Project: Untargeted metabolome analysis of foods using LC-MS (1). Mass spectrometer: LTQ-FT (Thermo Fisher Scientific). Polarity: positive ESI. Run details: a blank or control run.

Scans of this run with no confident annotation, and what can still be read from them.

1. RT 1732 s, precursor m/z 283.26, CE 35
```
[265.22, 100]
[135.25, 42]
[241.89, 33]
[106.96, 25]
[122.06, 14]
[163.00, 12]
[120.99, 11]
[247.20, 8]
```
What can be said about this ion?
Best ion formula, uncertain: C18H35O2+. The call may need more than this one scan.

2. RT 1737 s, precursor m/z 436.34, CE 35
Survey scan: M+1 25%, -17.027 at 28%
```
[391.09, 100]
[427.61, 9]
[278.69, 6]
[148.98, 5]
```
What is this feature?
Best ion formula, uncertain: C26H46NO4+. The call may need more than this one scan.

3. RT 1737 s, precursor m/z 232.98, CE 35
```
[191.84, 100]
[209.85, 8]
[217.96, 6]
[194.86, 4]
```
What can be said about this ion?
Reads as inorganic or metal-containing ion. This scan alone may not settle the call. The spectrum may be mixed.

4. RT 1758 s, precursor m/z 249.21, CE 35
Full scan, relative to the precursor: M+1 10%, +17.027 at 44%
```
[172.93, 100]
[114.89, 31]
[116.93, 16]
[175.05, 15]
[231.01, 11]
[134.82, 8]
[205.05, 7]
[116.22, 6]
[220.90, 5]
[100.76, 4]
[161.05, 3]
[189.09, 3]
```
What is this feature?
Best ion formula, uncertain: C13H29O4+. The call may need more than this one scan.

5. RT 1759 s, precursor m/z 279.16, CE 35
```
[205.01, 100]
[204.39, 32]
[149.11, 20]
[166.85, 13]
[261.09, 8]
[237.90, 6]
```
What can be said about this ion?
Best ion formula, uncertain: C16H23O4+. The call may need more than this one scan.

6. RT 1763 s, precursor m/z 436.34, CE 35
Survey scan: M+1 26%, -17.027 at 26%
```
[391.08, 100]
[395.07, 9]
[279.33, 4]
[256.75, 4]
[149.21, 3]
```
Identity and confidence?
Best ion formula, uncertain: C26H46NO4+. The call may need more than this one scan.

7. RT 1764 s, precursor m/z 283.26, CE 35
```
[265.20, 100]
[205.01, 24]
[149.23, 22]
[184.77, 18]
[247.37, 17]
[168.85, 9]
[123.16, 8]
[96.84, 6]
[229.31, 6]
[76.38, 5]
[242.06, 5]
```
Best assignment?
Best ion formula, uncertain: C18H35O2+. The call may need more than this one scan.

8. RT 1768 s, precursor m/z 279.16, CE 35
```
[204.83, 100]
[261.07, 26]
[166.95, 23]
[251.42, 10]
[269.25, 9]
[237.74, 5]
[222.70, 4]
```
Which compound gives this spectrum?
Best ion formula, uncertain: C16H23O4+. The call may need more than this one scan.

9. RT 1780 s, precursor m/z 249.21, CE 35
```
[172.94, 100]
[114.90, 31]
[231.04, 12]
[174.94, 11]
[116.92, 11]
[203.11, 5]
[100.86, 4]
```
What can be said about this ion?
Best ion formula, uncertain: C13H29O4+. The call may need more than this one scan. The spectrum may be mixed.

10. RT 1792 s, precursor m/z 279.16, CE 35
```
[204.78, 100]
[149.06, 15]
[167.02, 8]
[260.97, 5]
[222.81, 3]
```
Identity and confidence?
Best ion formula, uncertain: C16H23O4+. The call may need more than this one scan.

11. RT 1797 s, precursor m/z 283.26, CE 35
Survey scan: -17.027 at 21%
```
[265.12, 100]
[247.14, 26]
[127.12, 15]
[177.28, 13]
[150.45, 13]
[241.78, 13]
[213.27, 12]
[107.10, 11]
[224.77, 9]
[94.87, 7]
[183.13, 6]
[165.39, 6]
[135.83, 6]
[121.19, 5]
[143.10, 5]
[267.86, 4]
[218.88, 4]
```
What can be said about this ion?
Best ion formula, uncertain: C18H35O2+. The call may need more than this one scan.

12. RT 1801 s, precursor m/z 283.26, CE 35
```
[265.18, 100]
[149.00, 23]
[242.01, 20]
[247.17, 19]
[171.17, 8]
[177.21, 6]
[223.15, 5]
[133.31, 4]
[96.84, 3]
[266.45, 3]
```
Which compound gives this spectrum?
Best ion formula, uncertain: C18H35O2+. The call may need more than this one scan.

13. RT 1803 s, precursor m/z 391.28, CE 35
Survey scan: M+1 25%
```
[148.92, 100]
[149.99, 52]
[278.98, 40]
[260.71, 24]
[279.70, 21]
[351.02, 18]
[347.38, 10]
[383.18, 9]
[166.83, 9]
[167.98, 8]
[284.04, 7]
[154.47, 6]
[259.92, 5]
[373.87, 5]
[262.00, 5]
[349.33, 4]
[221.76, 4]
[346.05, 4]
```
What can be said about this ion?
Best ion formula, uncertain: C24H39O4+. The call may need more than this one scan.

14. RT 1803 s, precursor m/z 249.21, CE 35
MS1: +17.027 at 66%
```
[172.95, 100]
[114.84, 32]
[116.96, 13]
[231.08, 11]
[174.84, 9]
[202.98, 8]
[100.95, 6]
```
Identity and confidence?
Best ion formula, uncertain: C13H29O4+. The call may need more than this one scan.

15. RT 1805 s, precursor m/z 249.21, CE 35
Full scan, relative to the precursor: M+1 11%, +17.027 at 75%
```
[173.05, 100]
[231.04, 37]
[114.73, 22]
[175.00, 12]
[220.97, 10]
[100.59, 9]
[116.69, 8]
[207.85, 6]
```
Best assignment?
Best ion formula, uncertain: C13H29O4+. The call may need more than this one scan.

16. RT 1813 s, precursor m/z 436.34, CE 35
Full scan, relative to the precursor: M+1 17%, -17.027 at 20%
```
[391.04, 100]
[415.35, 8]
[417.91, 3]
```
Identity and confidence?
Best ion formula, uncertain: C26H46NO4+. The call may need more than this one scan.

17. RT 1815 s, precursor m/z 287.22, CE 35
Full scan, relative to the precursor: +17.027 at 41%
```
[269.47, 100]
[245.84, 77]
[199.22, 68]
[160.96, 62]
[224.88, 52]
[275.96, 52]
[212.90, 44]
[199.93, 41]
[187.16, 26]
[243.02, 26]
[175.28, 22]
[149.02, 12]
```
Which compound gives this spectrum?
Best ion formula, uncertain: C16H31O4+. The call may need more than this one scan.

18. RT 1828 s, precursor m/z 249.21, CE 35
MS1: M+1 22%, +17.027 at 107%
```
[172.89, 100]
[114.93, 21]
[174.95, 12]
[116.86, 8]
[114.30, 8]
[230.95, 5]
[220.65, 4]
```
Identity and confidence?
Best ion formula, uncertain: C13H29O4+. The call may need more than this one scan.

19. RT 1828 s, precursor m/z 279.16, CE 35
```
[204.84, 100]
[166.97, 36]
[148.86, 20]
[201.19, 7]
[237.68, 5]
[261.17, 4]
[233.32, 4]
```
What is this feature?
Best ion formula, uncertain: C16H23O4+. The call may need more than this one scan.

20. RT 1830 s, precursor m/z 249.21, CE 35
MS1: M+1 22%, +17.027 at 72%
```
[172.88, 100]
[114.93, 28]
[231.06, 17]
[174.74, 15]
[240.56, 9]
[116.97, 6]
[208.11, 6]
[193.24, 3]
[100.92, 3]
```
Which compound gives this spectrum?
Best ion formula, uncertain: C13H29O4+. The call may need more than this one scan.

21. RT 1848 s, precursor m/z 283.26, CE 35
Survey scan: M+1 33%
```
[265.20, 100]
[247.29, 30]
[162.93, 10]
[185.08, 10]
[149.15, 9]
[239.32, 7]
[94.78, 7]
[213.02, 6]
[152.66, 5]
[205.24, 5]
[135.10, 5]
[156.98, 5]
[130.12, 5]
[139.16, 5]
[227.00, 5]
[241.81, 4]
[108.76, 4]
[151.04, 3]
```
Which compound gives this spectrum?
Best ion formula, uncertain: C18H35O2+. The call may need more than this one scan.

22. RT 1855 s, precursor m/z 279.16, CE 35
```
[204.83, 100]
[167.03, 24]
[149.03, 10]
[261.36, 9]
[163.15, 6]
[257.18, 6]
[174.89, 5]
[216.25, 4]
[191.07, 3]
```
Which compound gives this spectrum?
Best ion formula, uncertain: C16H23O4+. The call may need more than this one scan.

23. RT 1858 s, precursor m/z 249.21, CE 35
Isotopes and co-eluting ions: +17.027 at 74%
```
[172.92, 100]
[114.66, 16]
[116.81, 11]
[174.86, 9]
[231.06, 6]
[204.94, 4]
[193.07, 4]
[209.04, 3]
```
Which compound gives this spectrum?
Best ion formula, uncertain: C13H29O4+. The call may need more than this one scan.

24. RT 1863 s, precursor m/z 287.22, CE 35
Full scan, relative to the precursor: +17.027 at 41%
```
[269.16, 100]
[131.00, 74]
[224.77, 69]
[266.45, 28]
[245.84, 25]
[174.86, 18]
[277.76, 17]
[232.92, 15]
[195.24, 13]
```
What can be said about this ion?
Best ion formula, uncertain: C16H31O4+. This scan alone may not settle the call.

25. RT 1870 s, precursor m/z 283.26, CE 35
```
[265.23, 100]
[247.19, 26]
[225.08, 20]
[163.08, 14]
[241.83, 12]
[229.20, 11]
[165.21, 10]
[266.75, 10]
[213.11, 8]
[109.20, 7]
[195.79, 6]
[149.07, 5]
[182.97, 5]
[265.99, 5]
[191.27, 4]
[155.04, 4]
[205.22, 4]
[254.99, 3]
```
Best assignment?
Best ion formula, uncertain: C18H35O2+. The call may need more than this one scan.
